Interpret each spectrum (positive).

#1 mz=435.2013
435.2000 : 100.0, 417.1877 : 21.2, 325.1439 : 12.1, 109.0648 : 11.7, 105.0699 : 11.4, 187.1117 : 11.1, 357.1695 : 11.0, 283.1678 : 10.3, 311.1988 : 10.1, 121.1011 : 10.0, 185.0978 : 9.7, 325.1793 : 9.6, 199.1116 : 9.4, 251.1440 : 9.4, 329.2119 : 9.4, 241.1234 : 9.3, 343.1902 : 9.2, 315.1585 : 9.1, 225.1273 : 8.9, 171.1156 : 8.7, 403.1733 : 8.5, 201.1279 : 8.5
Tentative composition C23H31O8+. Eluted at 9.2 min.
Assigned peaks: 105.0699 = C8H9+; 109.0648 = C7H9O+; 121.1011 = C9H13+; 187.1117 = C13H15O+; 199.1116 = C14H15O+; 201.1279 = C14H17O+; 225.1273 = C16H17O+; 241.1234 = C16H17O2+; 251.1440 = C18H19O+; 315.1585 = C19H23O4+; 325.1439 = C20H21O4+; 325.1793 = C21H25O3+; 329.2119 = C21H29O3+; 343.1902 = C21H27O4+; 357.1695 = C21H25O5+; 403.1733 = C22H27O7+; 435.2000 = C23H31O8+ precursor
Candidates for C23H30O8 [M+H]+, with the chance of each: COC(=O)C1CC(OC(C)=O)C(O)C2C1(C)CCC1C(=O)OC(c3ccoc3)CC12C (0.29); COC(=O)C1CC(O)C(OC(C)=O)C2C1(C)CCC1C(=O)OC(c3ccoc3)CC12C (in silico) (0.03); not listed (0.68)

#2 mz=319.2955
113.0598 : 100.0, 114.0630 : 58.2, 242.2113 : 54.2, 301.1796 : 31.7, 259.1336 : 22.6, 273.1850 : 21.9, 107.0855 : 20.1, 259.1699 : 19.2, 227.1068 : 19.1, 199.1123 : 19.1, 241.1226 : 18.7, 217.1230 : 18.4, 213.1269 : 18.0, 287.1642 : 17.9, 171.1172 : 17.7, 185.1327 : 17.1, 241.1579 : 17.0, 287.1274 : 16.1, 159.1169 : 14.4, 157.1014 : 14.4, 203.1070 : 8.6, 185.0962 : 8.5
Small ions: 113.0598 C6H9O2+, 107.0855 C8H11+. Eluted at 9.4 min.

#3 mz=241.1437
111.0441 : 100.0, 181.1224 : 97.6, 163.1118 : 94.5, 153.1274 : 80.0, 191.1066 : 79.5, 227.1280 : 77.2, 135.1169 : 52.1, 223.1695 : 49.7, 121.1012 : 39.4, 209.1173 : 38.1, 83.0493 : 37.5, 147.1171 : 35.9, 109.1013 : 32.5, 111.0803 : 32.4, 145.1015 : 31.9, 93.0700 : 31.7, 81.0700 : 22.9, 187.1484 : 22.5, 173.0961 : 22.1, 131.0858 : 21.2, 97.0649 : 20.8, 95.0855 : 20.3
Likely formula C13H20O4 ([M+H]+, ion C13H21O4+). Eluted at 9.1 min.
Assigned peaks: 81.0700 = C6H9+; 83.0493 = C5H7O+; 93.0700 = C7H9+; 95.0855 = C7H11+; 97.0649 = C6H9O+; 109.1013 = C8H13+; 111.0441 = C6H7O2+; 111.0803 = C7H11O+; 121.1012 = C9H13+; 131.0858 = C10H11+; 135.1169 = C10H15+; 145.1015 = C11H13+; 147.1171 = C11H15+; 153.1274 = C10H17O+; 163.1118 = C11H15O+; 173.0961 = C12H13O+; 181.1224 = C11H17O2+; 191.1066 = C12H15O2+; 209.1173 = C12H17O3+; 227.1280 = C12H19O4+
Candidates for C13H20O4 [M+H]+, with the chance of each: methyl 7-(3-hydroxy-5-oxocyclopenten-1-yl)heptanoate, COC(=O)CCCCCCC1=CC(O)CC1=O (0.09); methyl 7-(2,5-dioxocyclopentyl)heptanoate, COC(=O)CCCCCCC1C(=O)CCC1=O (0.09); methyl 7-(2-methyl-5-oxo-2H-furan-4-yl)heptanoate, COC(=O)CCCCCCC1=CC(C)OC1=O (0.04); methyl 7-(4-hydroxy-5-oxocyclopenten-1-yl)heptanoate, COC(=O)CCCCCCC1=CCC(O)C1=O (0.04); not listed (0.74)

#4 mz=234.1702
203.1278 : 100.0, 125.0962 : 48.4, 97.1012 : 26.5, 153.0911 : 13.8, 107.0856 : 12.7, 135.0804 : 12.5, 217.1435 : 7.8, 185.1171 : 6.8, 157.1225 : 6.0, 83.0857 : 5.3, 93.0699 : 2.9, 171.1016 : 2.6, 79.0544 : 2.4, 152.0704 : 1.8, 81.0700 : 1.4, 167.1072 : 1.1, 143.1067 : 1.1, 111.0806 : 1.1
[M+NH4]+ of C11H20O4; best candidate, uncertain: Dimethyl azelate, COC(=O)CCCCCCCC(=O)OC. Class: Fatty Acyls. Eluted at 9.2 min.
Assigned peaks: 83.0857 = C6H11+; 97.1012 = C7H13+; 107.0856 = C8H11+; 125.0962 = C8H13O+; 135.0804 = C9H11O+; 153.0911 = C9H13O2+; 157.1225 = C9H17O2+; 185.1171 = C10H17O3+; 203.1278 = C10H19O4+; 217.1435 = C11H21O4+
Candidates for C11H20O4 [M+NH4]+, with the chance of each: Dimethyl azelate, COC(=O)CCCCCCCC(=O)OC (0.52); 10-Methoxy-10-oxodecanoic acid, COC(=O)CCCCCCCCC(=O)O (0.06); not listed (0.42)

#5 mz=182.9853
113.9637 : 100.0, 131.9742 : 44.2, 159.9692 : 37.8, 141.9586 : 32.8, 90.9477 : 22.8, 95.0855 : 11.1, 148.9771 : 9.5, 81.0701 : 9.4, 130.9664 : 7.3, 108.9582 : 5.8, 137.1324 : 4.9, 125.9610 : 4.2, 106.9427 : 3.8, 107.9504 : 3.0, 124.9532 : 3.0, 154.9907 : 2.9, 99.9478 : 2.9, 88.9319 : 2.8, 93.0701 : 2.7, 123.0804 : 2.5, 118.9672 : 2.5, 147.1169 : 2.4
Reads as inorganic or metal-containing ion. Eluted at 9.5 min.

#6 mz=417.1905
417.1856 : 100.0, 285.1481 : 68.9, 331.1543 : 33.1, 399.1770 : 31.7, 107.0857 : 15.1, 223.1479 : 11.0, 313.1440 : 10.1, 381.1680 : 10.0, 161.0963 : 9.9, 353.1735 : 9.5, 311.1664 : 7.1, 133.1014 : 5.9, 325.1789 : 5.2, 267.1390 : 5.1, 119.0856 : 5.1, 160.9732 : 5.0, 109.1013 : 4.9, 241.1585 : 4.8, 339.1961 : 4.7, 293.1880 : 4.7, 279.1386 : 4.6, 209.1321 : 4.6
Mass differences fit 2 H2O to 381.1680, CH2O2 + H2O to 353.1735, C5H8O4 to 285.1481. Small ions: 133.1014 C10H13+, 119.0856 C9H11+, 109.1013 C8H13+, 107.0857 C8H11+. Eluted at 9.4 min.

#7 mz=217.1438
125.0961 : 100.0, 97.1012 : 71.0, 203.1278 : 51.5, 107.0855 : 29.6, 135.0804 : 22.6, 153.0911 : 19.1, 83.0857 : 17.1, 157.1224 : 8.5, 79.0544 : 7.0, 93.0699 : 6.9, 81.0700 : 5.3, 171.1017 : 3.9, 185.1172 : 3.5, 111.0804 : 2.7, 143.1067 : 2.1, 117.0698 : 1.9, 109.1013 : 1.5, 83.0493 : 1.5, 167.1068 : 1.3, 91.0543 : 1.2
Likely Dimethyl azelate, COC(=O)CCCCCCCC(=O)OC (C11H20O4, [M+H]+). Eluted at 9.2 min.
Assigned peaks: 79.0544 = C6H7+; 81.0700 = C6H9+; 83.0857 = C6H11+; 93.0699 = C7H9+; 97.1012 = C7H13+; 107.0855 = C8H11+; 125.0961 = C8H13O+; 135.0804 = C9H11O+; 153.0911 = C9H13O2+; 157.1224 = C9H17O2+ (piece *CCCCCCCC(=O)OC); 203.1278 = C10H19O4+
Candidates for C11H20O4 [M+H]+, with the chance of each: Dimethyl azelate, COC(=O)CCCCCCCC(=O)OC (0.71); 10-Methoxy-10-oxodecanoic acid, COC(=O)CCCCCCCCC(=O)O (0.04); not listed (0.25)

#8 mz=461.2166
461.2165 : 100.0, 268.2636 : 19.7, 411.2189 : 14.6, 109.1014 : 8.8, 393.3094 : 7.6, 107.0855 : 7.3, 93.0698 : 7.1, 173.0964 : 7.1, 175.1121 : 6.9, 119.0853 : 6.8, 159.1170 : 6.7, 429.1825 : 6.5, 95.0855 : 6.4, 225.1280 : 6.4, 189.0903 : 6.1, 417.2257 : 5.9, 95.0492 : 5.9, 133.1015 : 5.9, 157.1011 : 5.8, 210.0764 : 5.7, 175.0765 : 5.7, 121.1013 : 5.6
Tentative composition C25H33O8+. Eluted at 9.6 min.
Assigned peaks: 93.0698 = C7H9+; 95.0492 = C6H7O+; 95.0855 = C7H11+; 107.0855 = C8H11+; 109.1014 = C8H13+; 119.0853 = C9H11+; 121.1013 = C9H13+; 133.1015 = C10H13+; 157.1011 = C12H13+; 159.1170 = C12H15+; 173.0964 = C12H13O+; 175.1121 = C12H15O+; 189.0903 = C12H13O2+; 225.1280 = C16H17O+; 417.2257 = C24H33O6+; 461.2165 = C25H33O8+ precursor

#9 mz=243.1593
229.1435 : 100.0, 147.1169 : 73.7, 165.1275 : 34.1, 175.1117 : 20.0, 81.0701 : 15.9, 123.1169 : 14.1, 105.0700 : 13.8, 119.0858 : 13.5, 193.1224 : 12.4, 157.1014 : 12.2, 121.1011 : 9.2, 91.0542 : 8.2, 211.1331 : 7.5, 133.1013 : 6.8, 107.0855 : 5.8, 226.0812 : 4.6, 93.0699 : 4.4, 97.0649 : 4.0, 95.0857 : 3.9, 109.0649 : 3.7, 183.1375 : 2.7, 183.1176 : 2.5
A weak lead: FA 12:2;O2 methyl ester, C13H22O4, [M+H]+. Eluted at 8.9 min.
Assigned peaks: 81.0701 = C6H9+; 91.0542 = C7H7+; 93.0699 = C7H9+; 105.0700 = C8H9+; 107.0855 = C8H11+; 119.0858 = C9H11+; 121.1011 = C9H13+; 123.1169 = C9H15+; 133.1013 = C10H13+; 147.1169 = C11H15+; 157.1014 = C12H13+; 165.1275 = C11H17O+; 175.1117 = C12H15O+; 193.1224 = C12H17O2+; 211.1331 = C12H19O3+; 229.1435 = C12H21O4+

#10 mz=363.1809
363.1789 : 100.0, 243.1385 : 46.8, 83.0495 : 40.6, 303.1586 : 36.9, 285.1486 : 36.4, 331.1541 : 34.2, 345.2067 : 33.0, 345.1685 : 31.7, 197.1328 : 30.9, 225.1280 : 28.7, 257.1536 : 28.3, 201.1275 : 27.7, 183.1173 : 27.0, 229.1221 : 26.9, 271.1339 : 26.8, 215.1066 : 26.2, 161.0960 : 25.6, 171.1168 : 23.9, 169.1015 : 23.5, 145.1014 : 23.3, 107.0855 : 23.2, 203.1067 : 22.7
Likely formula C20H26O6 ([M+H]+, ion C20H27O6+). Eluted at 9.2 min.
Assigned peaks: 83.0495 = C5H7O+; 107.0855 = C8H11+; 145.1014 = C11H13+; 161.0960 = C11H13O+; 169.1015 = C13H13+; 171.1168 = C13H15+; 183.1173 = C14H15+; 197.1328 = C15H17+; 201.1275 = C14H17O+; 203.1067 = C13H15O2+; 215.1066 = C14H15O2+; 225.1280 = C16H17O+; 229.1221 = C15H17O2+; 243.1385 = C16H19O2+; 257.1536 = C17H21O2+; 271.1339 = C17H19O3+; 285.1486 = C18H21O3+; 303.1586 = C18H23O4+; 331.1541 = C19H23O5+; 345.1685 = C20H25O5+; 363.1789 = C20H27O6+ precursor

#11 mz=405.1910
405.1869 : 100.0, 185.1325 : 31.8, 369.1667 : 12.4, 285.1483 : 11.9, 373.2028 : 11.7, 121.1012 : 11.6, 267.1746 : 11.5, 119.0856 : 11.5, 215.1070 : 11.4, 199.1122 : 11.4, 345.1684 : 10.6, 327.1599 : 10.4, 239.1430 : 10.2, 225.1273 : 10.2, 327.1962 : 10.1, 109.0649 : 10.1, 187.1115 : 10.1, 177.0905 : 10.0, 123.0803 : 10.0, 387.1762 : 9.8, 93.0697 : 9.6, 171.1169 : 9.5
Mass differences fit C2H4O2 to 345.1684, C6H12O6 to 225.1273. Small ions: 171.1169 C13H15+, 121.1012 C9H13+, 119.0856 C9H11+, 109.0649 C7H9O+, 93.0697 C7H9+. Eluted at 9.3 min.

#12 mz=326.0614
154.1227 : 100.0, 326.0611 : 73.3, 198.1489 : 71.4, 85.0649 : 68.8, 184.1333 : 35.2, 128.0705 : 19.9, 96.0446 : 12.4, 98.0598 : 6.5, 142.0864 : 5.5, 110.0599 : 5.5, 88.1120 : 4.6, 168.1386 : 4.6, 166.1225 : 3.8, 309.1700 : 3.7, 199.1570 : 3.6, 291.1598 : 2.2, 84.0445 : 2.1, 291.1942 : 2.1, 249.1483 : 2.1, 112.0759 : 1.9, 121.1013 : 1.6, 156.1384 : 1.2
Small ions: 96.0446 C5H6NO+, 85.0649 C5H9O+. Eluted at 9.2 min.

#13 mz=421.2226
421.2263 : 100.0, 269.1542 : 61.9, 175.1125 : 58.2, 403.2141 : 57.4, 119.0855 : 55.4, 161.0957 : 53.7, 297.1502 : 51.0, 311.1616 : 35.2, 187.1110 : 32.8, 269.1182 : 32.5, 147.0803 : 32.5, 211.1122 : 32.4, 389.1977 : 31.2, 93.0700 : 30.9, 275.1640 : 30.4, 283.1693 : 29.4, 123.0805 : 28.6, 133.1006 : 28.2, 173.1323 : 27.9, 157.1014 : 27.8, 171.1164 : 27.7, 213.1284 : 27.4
Tentative composition C23H33O7+. Eluted at 9.4 min.
Assigned peaks: 93.0700 = C7H9+; 119.0855 = C9H11+; 123.0805 = C8H11O+; 133.1006 = C10H13+; 147.0803 = C10H11O+; 157.1014 = C12H13+; 161.0957 = C11H13O+; 171.1164 = C13H15+; 173.1323 = C13H17+; 175.1125 = C12H15O+; 187.1110 = C13H15O+; 211.1122 = C15H15O+; 213.1284 = C15H17O+; 269.1542 = C18H21O2+; 275.1640 = C17H23O3+; 283.1693 = C19H23O2+; 389.1977 = C22H29O6+; 421.2263 = C23H33O7+ precursor

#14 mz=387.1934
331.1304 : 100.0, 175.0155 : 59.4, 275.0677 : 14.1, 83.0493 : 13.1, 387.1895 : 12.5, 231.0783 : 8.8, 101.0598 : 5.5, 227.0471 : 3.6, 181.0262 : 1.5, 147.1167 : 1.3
Tentative composition C21H27N2O5+. Eluted at 9.5 min.
Assigned peaks: 83.0493 = C5H7O+; 101.0598 = C5H9O2+; 275.0677 = C13H11N2O5+; 331.1304 = C17H19N2O5+; 387.1895 = C21H27N2O5+ precursor

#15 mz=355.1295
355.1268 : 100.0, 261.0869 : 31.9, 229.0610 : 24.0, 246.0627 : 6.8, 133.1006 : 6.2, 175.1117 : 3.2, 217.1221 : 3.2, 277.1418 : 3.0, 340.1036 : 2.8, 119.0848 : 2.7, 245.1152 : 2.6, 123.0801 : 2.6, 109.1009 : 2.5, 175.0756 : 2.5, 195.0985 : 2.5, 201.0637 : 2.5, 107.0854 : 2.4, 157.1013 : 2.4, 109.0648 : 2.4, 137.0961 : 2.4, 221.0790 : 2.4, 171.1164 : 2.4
Likely formula C19H18N2O5 ([M+H]+, ion C19H19N2O5+). Eluted at 8.9 min.
Assigned peaks: 107.0854 = C8H11+; 109.0648 = C7H9O+; 109.1009 = C8H13+; 119.0848 = C9H11+; 123.0801 = C8H11O+; 133.1006 = C10H13+; 137.0961 = C9H13O+; 157.1013 = C12H13+; 171.1164 = C13H15+; 175.0756 = C11H11O2+; 175.1117 = C12H15O+; 229.0610 = C12H9N2O3+; 246.0627 = C12H10N2O4+•; 261.0869 = C13H13N2O4+; 355.1268 = C19H19N2O5+ precursor

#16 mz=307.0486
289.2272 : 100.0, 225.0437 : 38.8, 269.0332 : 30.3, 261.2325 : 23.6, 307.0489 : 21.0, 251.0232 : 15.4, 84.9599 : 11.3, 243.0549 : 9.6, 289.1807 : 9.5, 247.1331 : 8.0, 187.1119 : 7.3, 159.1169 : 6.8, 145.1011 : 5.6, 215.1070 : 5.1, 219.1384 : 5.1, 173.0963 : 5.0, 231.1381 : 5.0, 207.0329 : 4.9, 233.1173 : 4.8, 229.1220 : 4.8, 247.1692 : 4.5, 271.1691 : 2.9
Reads as metal adduct ion. A better scan would help confirm this. Eluted at 9.0 min.

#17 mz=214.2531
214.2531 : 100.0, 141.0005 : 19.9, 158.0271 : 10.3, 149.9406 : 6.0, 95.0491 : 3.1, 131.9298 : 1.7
Tentative composition C14H32N+. Eluted at 9.4 min.

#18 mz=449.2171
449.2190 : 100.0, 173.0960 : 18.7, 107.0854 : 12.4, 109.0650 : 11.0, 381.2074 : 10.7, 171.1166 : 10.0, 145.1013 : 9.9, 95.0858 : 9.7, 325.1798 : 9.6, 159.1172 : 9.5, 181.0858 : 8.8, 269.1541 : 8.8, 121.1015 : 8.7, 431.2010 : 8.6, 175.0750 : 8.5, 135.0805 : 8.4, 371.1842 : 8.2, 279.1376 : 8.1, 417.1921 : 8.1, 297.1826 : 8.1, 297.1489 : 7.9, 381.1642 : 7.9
Likely formula C24H32O8 ([M+H]+, ion C24H33O8+). Eluted at 9.6 min.
Assigned peaks: 95.0858 = C7H11+; 107.0854 = C8H11+; 109.0650 = C7H9O+; 121.1015 = C9H13+; 135.0805 = C9H11O+; 145.1013 = C11H13+; 159.1172 = C12H15+; 171.1166 = C13H15+; 173.0960 = C12H13O+; 175.0750 = C11H11O2+; 181.0858 = C10H13O3+; 269.1541 = C18H21O2+; 297.1489 = C19H21O3+; 325.1798 = C21H25O3+; 371.1842 = C22H27O5+; 417.1921 = C23H29O7+; 449.2190 = C24H33O8+ precursor

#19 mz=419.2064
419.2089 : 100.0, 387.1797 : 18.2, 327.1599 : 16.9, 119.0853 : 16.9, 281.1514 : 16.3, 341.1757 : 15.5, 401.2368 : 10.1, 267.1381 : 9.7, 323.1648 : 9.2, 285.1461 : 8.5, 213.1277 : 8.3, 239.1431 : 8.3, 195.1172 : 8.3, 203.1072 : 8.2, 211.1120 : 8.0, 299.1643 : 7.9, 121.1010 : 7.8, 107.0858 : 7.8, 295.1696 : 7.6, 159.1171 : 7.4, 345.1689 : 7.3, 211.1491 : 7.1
Tentative composition C23H31O7+. Eluted at 9.3 min.
Assigned peaks: 107.0858 = C8H11+; 119.0853 = C9H11+; 121.1010 = C9H13+; 159.1171 = C12H15+; 195.1172 = C15H15+; 203.1072 = C13H15O2+; 211.1120 = C15H15O+; 211.1491 = C16H19+; 213.1277 = C15H17O+; 239.1431 = C17H19O+; 267.1381 = C18H19O2+; 295.1696 = C20H23O2+; 299.1643 = C19H23O3+; 323.1648 = C21H23O3+; 327.1599 = C20H23O4+; 341.1757 = C21H25O4+; 345.1689 = C20H25O5+; 387.1797 = C22H27O6+; 419.2089 = C23H31O7+ precursor

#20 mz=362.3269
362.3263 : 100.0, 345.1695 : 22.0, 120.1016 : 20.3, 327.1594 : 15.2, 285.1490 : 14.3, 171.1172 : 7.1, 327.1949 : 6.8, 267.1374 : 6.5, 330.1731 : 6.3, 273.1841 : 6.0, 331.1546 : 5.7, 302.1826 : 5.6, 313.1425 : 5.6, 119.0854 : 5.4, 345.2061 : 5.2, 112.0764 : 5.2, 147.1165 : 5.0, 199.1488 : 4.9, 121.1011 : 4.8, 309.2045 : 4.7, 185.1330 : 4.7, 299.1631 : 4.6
Small ions: 147.1165 C11H15+, 121.1011 C9H13+, 120.1016 C5H14NO2+, 119.0854 C9H11+, 112.0764 C6H10NO+. Eluted at 9.5 min.

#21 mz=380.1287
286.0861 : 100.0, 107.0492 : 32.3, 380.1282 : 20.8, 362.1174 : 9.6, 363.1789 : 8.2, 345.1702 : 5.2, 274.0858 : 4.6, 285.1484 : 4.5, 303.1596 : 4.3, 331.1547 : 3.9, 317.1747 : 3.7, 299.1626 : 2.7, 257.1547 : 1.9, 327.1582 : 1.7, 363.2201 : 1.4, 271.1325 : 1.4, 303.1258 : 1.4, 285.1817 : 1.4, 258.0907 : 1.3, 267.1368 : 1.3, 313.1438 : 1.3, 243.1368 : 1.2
Tentative composition C25H18NO3+. A better scan would help confirm this. Eluted at 9.0 min.
Assigned peaks: 107.0492 = C7H7O+; 274.0858 = C18H12NO2+; 286.0861 = C19H12NO2+; 362.1174 = C25H16NO2+; 380.1282 = C25H18NO3+ precursor

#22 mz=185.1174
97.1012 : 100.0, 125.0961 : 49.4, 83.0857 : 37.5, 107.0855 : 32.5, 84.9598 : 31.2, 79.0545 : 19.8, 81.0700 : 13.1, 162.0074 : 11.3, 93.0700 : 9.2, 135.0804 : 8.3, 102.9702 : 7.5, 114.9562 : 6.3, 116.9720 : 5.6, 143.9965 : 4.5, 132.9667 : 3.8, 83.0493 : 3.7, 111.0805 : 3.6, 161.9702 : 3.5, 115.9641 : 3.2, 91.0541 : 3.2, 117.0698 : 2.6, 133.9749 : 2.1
[M+H-H2O]+ of C10H18O4; best candidate, uncertain: COC(=O)CCCCCCCC(=O)O. Eluted at 9.3 min.
Assigned peaks: 79.0545 = C6H7+; 81.0700 = C6H9+; 83.0857 = C6H11+; 93.0700 = C7H9+; 97.1012 = C7H13+; 107.0855 = C8H11+; 125.0961 = C8H13O+; 135.0804 = C9H11O+
Candidates for C10H18O4 [M+H-H2O]+, with the chance of each: COC(=O)CCCCCCCC(=O)O (0.58); Sebacic acid, O=C(O)CCCCCCCCC(=O)O (0.06); not listed (0.36)

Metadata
Source given for the study: environmental samples
Acquired on: Q Exactive
Sample: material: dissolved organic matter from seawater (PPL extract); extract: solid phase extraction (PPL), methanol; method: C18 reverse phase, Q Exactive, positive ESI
Dataset: Lab ETNP 2017 and 2018
Accession: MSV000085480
